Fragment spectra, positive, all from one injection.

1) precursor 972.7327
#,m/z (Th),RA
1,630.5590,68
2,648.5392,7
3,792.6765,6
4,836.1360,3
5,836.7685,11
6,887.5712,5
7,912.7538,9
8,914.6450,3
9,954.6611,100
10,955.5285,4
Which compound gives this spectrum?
Tentative composition C54H102NO13+. A better scan would help confirm this. tR 23.0 min.

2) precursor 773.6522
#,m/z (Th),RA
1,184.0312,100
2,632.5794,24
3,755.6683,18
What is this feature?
A weak lead: SM 39:1;O2, C44H89N2O6P, [M+H]+. A better scan would help confirm this. tR 22.5 min.

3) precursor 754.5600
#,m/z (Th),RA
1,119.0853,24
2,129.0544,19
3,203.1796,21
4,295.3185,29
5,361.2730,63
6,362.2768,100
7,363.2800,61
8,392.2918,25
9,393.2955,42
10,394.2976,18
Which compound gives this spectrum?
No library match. No formula scored well. Fragments with one fitting formula: 129.0544 C6H9O3+, 119.0853 C9H11+. tR 21.8 min.

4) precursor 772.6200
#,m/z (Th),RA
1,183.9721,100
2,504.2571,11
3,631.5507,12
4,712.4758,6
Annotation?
Tentative composition C44H87NO7P+. A better scan would help confirm this. Much of the strong signal is not assigned to this ion. tR 22.7 min.

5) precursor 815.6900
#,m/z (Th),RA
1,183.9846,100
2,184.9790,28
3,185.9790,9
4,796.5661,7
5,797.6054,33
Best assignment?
Tentative composition C47H94N2O6P+. What was isolated is the M+2 isotope of that ion. tR 23.0 min.

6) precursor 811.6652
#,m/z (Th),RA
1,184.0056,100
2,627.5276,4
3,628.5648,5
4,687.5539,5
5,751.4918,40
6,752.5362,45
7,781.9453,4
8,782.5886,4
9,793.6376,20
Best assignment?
Tentative composition C47H92N2O6P+. A better scan would help confirm this. tR 22.7 min.

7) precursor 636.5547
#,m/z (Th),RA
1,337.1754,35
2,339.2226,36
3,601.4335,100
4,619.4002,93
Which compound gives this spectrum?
Tentative composition C39H74NO5+. A better scan would help confirm this. Much of the strong signal is not assigned to this ion. tR 22.5 min.

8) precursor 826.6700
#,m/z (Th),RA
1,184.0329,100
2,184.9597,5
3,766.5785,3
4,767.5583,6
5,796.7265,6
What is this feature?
Tentative composition C48H93NO7P+. A better scan would help confirm this. Much of the strong signal is not assigned to this ion. tR 23.1 min.

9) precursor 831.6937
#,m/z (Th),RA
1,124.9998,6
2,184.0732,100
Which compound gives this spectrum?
Likely formula C47H95N2O7P ([M+H]+, ion C47H96N2O7P+). tR 22.5 min.
Peak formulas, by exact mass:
124.9998: C2H6O4P+
184.0732: C5H15NO4P+

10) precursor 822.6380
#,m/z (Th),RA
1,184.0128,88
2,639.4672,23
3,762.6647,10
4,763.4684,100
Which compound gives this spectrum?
Tentative composition C48H89NO7P+. A better scan would help confirm this. tR 21.7 min.

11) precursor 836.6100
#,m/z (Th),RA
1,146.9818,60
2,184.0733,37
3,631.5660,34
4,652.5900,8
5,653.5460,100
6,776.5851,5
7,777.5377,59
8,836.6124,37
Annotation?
Tentative composition C46H88NNaO8P+. Another ion of the same compound would help confirm this. tR 22.4 min.
Peak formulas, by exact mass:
146.9818: C2H5NaO4P+
631.5660: C41H75O4+
777.5377: C43H79NaO8P+
836.6124: precursor

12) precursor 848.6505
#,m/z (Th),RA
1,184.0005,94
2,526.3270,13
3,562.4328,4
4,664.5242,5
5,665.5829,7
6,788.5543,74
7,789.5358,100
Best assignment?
Ion formula C50H91NO7P+; adduct and structure open. A better scan would help confirm this. Much of the strong signal is not assigned to this ion. tR 22.7 min.

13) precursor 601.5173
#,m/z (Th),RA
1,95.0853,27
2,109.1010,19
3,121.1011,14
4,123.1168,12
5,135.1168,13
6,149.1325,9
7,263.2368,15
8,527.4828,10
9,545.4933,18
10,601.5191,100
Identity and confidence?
Tentative composition C39H69O4+. tR 22.4 min.
Peak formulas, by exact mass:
95.0853: C7H11+
109.1010: C8H13+
121.1011: C9H13+
123.1168: C9H15+
135.1168: C10H15+
149.1325: C11H17+
263.2368: C18H31O+
527.4828: C36H63O2+
545.4933: C36H65O3+
601.5191: precursor

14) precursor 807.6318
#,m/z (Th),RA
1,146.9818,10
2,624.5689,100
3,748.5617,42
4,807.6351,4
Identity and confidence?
A weak lead: SM 40:2;O2, C45H89N2O6P, [M+Na]+. tR 22.2 min.
Peak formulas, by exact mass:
146.9818: C2H5NaO4P+
748.5617: C42H80NNaO6P+
807.6351: precursor

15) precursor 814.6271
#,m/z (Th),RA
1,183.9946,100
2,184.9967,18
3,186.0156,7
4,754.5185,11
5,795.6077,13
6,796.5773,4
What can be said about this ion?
Probably PC 38:2, C46H88NO8P, as [M+H]+. A better scan would help confirm this. tR 22.1 min.
Peak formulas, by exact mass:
186.0156: C3H9NO6P+

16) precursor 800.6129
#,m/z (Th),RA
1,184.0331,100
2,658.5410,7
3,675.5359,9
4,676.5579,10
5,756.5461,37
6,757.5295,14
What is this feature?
Ion formula C45H87NO8P+; adduct and structure open. A better scan would help confirm this. tR 21.4 min.

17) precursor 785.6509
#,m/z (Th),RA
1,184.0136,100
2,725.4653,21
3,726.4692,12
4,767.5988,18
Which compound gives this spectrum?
Probably SM 40:2;O2, C45H89N2O6P, as [M+H]+. tR 22.0 min.

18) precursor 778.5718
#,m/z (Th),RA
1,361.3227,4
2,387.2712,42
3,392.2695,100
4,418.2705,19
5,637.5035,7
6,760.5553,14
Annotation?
Ion formula C45H81NO7P+; adduct and structure open. A better scan would help confirm this. tR 21.9 min.
Peak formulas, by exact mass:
418.2705: C21H41NO5P+

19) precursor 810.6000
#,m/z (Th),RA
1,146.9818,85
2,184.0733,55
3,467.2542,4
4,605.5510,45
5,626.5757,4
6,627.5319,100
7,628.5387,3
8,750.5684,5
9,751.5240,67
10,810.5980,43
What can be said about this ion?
Ion formula C44H86NNaO8P+; adduct and structure open. A better scan would help confirm this. tR 22.0 min.
Peak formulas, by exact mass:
146.9818: C2H5NaO4P+
467.2542: C23H41NaO6P+
605.5510: C39H73O4+
751.5240: C41H77NaO8P+
810.5980: precursor

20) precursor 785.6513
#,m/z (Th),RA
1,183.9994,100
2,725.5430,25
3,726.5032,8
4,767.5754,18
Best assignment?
Tentative composition C45H90N2O6P+. A better scan would help confirm this. tR 22.6 min.

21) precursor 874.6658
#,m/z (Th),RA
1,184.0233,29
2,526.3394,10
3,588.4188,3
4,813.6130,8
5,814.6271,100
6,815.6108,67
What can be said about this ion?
Tentative composition C52H93NO7P+. A better scan would help confirm this. tR 22.9 min.

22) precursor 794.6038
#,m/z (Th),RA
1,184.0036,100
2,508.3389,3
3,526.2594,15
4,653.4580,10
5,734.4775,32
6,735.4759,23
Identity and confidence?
Tentative composition C46H85NO7P+. A better scan would help confirm this. tR 21.6 min.

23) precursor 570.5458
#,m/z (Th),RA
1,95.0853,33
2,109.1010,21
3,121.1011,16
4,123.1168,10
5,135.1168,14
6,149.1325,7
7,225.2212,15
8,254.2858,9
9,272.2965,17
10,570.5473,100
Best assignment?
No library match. No formula scored well. Fragments with one fitting formula: 149.1325 C11H17+, 135.1168 C10H15+, 123.1168 C9H15+, 121.1011 C9H13+, 109.1010 C8H13+, 95.0853 C7H11+. tR 22.6 min.

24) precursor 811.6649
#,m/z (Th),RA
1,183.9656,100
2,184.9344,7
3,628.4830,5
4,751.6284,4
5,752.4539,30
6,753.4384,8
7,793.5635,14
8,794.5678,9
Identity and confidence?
Ion formula C47H92N2O6P+; adduct and structure open. A better scan would help confirm this. tR 22.1 min.

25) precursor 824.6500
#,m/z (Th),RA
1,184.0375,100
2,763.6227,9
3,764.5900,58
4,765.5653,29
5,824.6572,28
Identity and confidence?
Likely formula C48H90NO7P ([M+H]+, ion C48H91NO7P+). A better scan would help confirm this. tR 22.9 min.
Peak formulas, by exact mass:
184.0375: C4H11NO5P+
824.6572: precursor

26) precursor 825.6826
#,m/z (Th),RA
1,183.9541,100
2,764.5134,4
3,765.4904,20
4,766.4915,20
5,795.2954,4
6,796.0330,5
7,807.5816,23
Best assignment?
Ion formula C48H94N2O6P+; adduct and structure open. A better scan would help confirm this. tR 22.8 min.

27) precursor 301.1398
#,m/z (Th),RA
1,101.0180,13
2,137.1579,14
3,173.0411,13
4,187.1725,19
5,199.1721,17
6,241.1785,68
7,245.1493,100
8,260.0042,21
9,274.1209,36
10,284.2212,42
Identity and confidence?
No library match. No formula scored well. tR 23.0 min.

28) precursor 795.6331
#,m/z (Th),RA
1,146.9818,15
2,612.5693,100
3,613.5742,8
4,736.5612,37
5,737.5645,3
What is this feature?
Likely formula C44H89N2O6P ([M+Na]+, ion C44H89N2NaO6P+). tR 22.7 min.
Peak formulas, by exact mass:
146.9818: C2H5NaO4P+
736.5612: C41H80NNaO6P+

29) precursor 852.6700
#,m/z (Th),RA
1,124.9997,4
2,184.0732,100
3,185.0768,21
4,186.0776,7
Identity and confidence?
A weak lead: PC O-42:5, C50H92NO7P, [M+H]+. What was isolated is the M+2 isotope of that ion. tR 22.9 min.

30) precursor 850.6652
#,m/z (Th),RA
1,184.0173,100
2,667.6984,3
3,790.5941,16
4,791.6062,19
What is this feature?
Ion formula C50H93NO7P+; adduct and structure open. A better scan would help confirm this. tR 23.0 min.

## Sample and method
Organism or sample type: Homo sapiens
Instrument: LTQ Velos ETD
Preparation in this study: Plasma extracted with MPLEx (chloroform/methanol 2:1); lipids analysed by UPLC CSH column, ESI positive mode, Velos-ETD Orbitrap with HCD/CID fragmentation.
Material: blood plasma
Method: LC-MS/MS lipidomics, positive mode
Clinical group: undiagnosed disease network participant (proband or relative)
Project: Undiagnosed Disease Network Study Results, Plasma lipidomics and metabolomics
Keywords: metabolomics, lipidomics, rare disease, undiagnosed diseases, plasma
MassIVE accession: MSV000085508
